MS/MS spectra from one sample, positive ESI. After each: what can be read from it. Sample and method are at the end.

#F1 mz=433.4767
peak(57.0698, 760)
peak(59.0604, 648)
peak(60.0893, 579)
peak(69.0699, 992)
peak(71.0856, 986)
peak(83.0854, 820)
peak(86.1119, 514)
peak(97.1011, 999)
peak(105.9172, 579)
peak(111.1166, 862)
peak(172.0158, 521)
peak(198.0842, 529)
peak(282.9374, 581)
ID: Best ion formula, uncertain: C31H61+. A better scan would help confirm this. The spectrum may be mixed. Eluted at 892 s. Energy setting: 30.
Peaks:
- m/z 57.0698 C4H9+
- m/z 69.0699 C5H9+
- m/z 71.0856 C5H11+
- m/z 83.0854 C6H11+
- m/z 97.1011 C7H13+
- m/z 111.1166 C8H15+

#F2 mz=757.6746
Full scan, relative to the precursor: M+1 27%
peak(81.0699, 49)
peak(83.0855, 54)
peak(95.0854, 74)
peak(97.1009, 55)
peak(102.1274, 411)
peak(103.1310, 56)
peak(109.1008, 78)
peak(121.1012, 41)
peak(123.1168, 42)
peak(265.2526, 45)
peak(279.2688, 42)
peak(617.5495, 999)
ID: Best ion formula, uncertain: C45H90NO7+. What was isolated is the M+1 isotope of that ion. Eluted at 894 s. Energy setting: 30.

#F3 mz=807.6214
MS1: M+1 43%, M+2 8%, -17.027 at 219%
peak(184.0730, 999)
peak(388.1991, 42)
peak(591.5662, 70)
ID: Likely the lipid PS O-37:1 (C43H84NO9P, [M+NH4]+). A better scan would help confirm this. Eluted at 897 s. Energy setting: 30.
Peaks:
- m/z 184.0730 C5H15NO4P+

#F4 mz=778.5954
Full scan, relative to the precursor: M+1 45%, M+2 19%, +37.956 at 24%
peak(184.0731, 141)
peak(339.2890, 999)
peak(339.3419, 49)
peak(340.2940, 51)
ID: Ion C42H85NO9P+, likely [M+H]+ of C42H84NO9P; structure open. Class: Glycerophospholipids. A better scan would help confirm this. Eluted at 898 s. Energy setting: 30.
Peaks:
- m/z 184.0731 C5H15NO4P+
- m/z 339.2890 C21H39O3+

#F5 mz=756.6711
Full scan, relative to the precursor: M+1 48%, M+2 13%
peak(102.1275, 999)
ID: Best ion formula, uncertain: C45H90NO7+. A better scan would help confirm this. Eluted at 894 s. Energy setting: 30.

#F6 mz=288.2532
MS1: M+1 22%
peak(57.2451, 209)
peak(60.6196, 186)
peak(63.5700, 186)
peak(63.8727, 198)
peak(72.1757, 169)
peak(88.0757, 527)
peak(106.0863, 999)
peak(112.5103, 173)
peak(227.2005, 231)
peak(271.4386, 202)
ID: Lauryl diethanolamide, CCCCCCCCCCCC(=O)N(CCO)CCO or a close isomer (C16H33NO3, [M+H]+). Class: Fatty Acyls. Eluted at 896 s. Energy setting: 30.
Candidates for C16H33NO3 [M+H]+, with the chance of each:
- Lauryl diethanolamide, CCCCCCCCCCCC(=O)N(CCO)CCO: 0.16
- other: 0.84
Peaks:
- m/z 88.0757 C4H10NO+
- m/z 106.0863 C4H12NO2+
- m/z 227.2005 C14H27O2+ loss of C2H7NO

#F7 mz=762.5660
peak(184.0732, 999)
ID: A weak lead: PC 33:1;O, C41H81NO9P, [M]+. The spectrum may be mixed. Eluted at 897 s. Energy setting: 30.
Peaks:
- m/z 184.0732 C5H15NO4P+

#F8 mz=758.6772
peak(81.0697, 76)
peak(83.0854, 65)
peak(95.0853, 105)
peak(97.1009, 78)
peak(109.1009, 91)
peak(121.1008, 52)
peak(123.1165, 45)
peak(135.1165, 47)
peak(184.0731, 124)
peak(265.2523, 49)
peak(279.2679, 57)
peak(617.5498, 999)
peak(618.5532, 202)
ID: Small ions: 121.1008 C9H13+, 109.1009 C8H13+, 97.1009 C7H13+, 95.0853 C7H11+, 83.0854 C6H11+, 81.0697 C6H9+. Tentative formulas, best first: C45H93NO5P+ (86% of fragment height). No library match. The spectrum may be mixed. Eluted at 896 s. Energy setting: 30.

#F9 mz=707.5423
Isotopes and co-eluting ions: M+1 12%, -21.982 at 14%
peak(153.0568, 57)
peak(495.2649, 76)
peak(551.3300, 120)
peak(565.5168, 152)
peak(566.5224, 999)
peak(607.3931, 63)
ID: Ion formula C38H77NO8P+; adduct and structure open. What was isolated is the M+1 isotope of that ion. Eluted at 895 s. Energy setting: 30.

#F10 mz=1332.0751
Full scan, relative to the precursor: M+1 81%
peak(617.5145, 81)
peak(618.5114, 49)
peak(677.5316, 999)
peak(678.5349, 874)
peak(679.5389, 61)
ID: Best ion formula, uncertain: C78H148NaO14+. This ion alone may not settle the call. Some main peaks are unassigned, so the spectrum may be mixed. Eluted at 895 s. Energy setting: 30.

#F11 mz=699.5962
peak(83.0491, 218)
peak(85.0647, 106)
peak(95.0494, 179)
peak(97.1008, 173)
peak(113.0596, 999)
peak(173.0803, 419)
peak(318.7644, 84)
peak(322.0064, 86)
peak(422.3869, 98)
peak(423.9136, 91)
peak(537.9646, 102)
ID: Small ions: 173.0803 C8H13O4+, 113.0596 C6H9O2+, 97.1008 C7H13+, 85.0647 C5H9O+, 83.0491 C5H7O+. No formula scored well. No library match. Eluted at 894 s. Energy setting: 30.

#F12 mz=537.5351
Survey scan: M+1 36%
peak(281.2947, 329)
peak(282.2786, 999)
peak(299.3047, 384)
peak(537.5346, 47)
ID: [M+H]+ of C34H68N2O2; probably N-[2-(hexadecanoylamino)ethyl]hexadecanamide, CCCCCCCCCCCCCCCC(=O)NCCNC(=O)CCCCCCCCCCCCCCC or a near isomer. Eluted at 897 s. Energy setting: 30.
Candidates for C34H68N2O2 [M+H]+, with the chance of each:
- N-[2-(hexadecanoylamino)ethyl]hexadecanamide, CCCCCCCCCCCCCCCC(=O)NCCNC(=O)CCCCCCCCCCCCCCC: 0.73
- 2-hexyl-N-[2-(2-hexyldecanoylamino)ethyl]decanamide, CCCCCCCCC(CCCCCC)C(=O)NCCNC(=O)C(CCCCCC)CCCCCCCC: 0.04
- other: 0.23
Peaks:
- m/z 281.2947 C18H37N2+
- m/z 282.2786 C18H36NO+
- m/z 299.3047 C18H39N2O+
- m/z 537.5346 C34H69N2O2+ precursor

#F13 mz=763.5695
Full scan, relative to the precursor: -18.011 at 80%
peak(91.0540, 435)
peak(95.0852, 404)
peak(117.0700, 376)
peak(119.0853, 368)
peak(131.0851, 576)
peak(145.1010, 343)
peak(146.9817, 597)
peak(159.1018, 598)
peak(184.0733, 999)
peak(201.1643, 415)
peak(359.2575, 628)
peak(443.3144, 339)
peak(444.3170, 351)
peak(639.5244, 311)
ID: Best ion formula, uncertain: C41H81NO9P+. What was isolated is the M+1 isotope of that ion. Eluted at 891 s. Energy setting: 30.

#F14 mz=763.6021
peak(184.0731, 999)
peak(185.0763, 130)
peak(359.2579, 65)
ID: Likely the lipid PC 34:0 (C42H84NO8P, [M+H]+). What was isolated is the M+1 isotope of that ion. The spectrum may be mixed. Eluted at 897 s. Energy setting: 30.

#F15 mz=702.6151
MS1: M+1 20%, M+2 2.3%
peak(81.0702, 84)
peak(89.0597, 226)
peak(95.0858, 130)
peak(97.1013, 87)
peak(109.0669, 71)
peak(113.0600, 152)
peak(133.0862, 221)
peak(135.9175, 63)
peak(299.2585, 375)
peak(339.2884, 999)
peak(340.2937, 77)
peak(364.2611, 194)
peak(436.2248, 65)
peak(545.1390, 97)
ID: Small ions: 97.1013 C7H13+, 95.0858 C7H11+, 89.0597 C4H9O2+, 81.0702 C6H9+. No formula scored well. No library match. Eluted at 894 s. Energy setting: 30.

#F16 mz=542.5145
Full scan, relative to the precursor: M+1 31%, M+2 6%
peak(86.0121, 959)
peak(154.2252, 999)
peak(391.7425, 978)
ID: Best ion formula, uncertain: C33H68NO4+. A better scan would help confirm this. Some main peaks are unassigned, so the spectrum may be mixed. Eluted at 890 s. Energy setting: 30.

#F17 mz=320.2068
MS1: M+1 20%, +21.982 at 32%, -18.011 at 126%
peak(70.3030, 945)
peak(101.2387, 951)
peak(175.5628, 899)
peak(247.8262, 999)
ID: Best ion formula, uncertain: C15H30NO6+. This ion alone may not settle the call. Some main peaks are unassigned, so the spectrum may be mixed. Eluted at 893 s. Energy setting: 30.

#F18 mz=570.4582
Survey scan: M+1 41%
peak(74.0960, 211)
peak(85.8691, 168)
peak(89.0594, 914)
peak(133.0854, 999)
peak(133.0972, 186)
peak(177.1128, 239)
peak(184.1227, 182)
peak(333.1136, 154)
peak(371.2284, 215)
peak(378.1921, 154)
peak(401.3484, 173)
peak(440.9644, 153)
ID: Ion formula C29H64NO9+; adduct and structure open. Class: Organooxygen compounds. A better scan would help confirm this. Eluted at 890 s. Energy setting: 30.
Peaks:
- m/z 89.0594 C4H9O2+
- m/z 133.0854 C6H13O3+

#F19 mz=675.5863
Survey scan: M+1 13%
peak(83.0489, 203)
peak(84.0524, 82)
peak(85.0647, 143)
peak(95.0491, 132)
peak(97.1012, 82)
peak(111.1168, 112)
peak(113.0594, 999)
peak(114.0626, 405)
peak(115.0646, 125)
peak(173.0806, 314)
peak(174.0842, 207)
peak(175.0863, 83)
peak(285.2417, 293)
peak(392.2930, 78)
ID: Small ions: 173.0806 C8H13O4+, 113.0594 C6H9O2+, 111.1168 C8H15+, 97.1012 C7H13+, 95.0491 C6H7O+, 85.0647 C5H9O+, 83.0489 C5H7O+. No formula scored well. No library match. Eluted at 895 s. Energy setting: 30.

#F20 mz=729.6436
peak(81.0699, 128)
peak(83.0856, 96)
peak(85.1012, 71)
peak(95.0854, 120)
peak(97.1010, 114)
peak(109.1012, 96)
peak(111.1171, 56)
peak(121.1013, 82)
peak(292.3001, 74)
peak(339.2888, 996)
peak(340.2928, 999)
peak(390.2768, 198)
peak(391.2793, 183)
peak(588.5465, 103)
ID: Small ions: 121.1013 C9H13+, 111.1171 C8H15+, 109.1012 C8H13+, 97.1010 C7H13+, 95.0854 C7H11+, 85.1012 C6H13+, 83.0856 C6H11+, 81.0699 C6H9+. No formula scored well. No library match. The spectrum may be mixed. Eluted at 897 s. Energy setting: 30.

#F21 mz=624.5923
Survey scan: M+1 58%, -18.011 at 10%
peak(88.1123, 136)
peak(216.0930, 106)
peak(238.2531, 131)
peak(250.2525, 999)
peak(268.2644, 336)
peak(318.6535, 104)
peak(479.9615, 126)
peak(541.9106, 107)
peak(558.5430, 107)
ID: A weak lead: Cer 39:1;O3, C39H77NO4, [M+H]+. Eluted at 893 s. Energy setting: 30.
Peaks:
- m/z 88.1123 C5H14N+
- m/z 238.2531 C16H32N+
- m/z 250.2525 C17H32N+
- m/z 558.5430 C34H72NO4+ loss of C5H6

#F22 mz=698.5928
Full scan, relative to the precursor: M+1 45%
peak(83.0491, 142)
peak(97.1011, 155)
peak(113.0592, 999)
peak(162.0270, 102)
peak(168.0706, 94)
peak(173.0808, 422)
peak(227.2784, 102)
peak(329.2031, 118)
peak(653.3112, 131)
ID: Best ion formula, uncertain: C41H80NO7+. A better scan would help confirm this. Eluted at 893 s. Energy setting: 30.
Peaks:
- m/z 83.0491 C5H7O+
- m/z 97.1011 C7H13+
- m/z 113.0592 C6H9O2+
- m/z 173.0808 C8H13O4+

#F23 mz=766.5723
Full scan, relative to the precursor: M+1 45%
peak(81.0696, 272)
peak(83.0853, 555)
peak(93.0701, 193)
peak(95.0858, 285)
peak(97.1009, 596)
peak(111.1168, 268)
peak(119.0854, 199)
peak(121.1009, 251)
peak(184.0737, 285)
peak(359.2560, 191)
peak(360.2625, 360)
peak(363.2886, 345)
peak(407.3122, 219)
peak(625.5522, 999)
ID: Best ion formula, uncertain: C44H81NO7P+. Class: Glycerophospholipids. A better scan would help confirm this. Eluted at 897 s. Energy setting: 30.
Peaks:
- m/z 81.0696 C6H9+
- m/z 83.0853 C6H11+
- m/z 93.0701 C7H9+
- m/z 95.0858 C7H11+
- m/z 97.1009 C7H13+
- m/z 111.1168 C8H15+
- m/z 119.0854 C9H11+
- m/z 121.1009 C9H13+
- m/z 184.0737 C5H15NO4P+
- m/z 363.2886 C23H39O3+
- m/z 625.5522 C42H73O3+

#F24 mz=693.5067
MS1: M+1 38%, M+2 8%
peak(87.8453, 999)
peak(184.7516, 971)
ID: Best ion formula, uncertain: C39H74KO7+. This ion alone may not settle the call. Some main peaks are unassigned, so the spectrum may be mixed. Eluted at 895 s. Energy setting: 30.

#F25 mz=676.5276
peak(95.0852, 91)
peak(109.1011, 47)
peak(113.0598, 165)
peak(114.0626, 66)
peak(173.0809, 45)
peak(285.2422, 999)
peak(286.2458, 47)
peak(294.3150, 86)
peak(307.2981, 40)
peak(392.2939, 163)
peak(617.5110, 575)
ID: Small ions: 113.0598 C6H9O2+, 95.0852 C7H11+. No formula scored well. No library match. Eluted at 896 s. Energy setting: 30.

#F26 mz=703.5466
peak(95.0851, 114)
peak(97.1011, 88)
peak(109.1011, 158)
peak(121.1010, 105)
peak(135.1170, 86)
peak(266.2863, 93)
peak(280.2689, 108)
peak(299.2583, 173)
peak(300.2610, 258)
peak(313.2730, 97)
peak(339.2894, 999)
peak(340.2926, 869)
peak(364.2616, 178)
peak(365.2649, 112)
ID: Ion formula C39H77NO7P+; adduct and structure open. Class: Glycerophospholipids. What was isolated is the M+1 isotope of that ion. The spectrum may be mixed. Eluted at 898 s. Energy setting: 30.

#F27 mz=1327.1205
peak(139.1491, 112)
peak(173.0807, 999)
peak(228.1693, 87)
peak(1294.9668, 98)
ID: Ion C78H152NO14+, likely [2M+NH4]+ of C39H74O7; structure open. This ion alone may not settle the call. Eluted at 894 s. Energy setting: 30.
Peaks:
- m/z 173.0807 C8H13O4+

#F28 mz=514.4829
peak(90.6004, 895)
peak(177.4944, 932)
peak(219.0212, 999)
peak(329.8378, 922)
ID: Ion formula C31H64NO4+; adduct and structure open. A better scan would help confirm this. Some main peaks are unassigned, so the spectrum may be mixed. The spectrum may be mixed. Eluted at 896 s. Energy setting: 30.

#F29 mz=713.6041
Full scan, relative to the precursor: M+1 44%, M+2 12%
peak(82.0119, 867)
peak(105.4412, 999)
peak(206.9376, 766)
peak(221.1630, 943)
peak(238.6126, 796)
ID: Best ion formula, uncertain: C41H81N2O7+. This ion alone may not settle the call. Some main peaks are unassigned, so the spectrum may be mixed. Eluted at 893 s. Energy setting: 30.

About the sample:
Organism: Caenorhabditis elegans
Acquired on: Thermo Orbitrap ID-X Tribrid
Material: whole worms (day 1 adults)
Medium: NGM plates with OP50, 51 mM NaCl
Time: day 1 adult
Method: positive mode lipidomics, C18
Genotype: wild type
This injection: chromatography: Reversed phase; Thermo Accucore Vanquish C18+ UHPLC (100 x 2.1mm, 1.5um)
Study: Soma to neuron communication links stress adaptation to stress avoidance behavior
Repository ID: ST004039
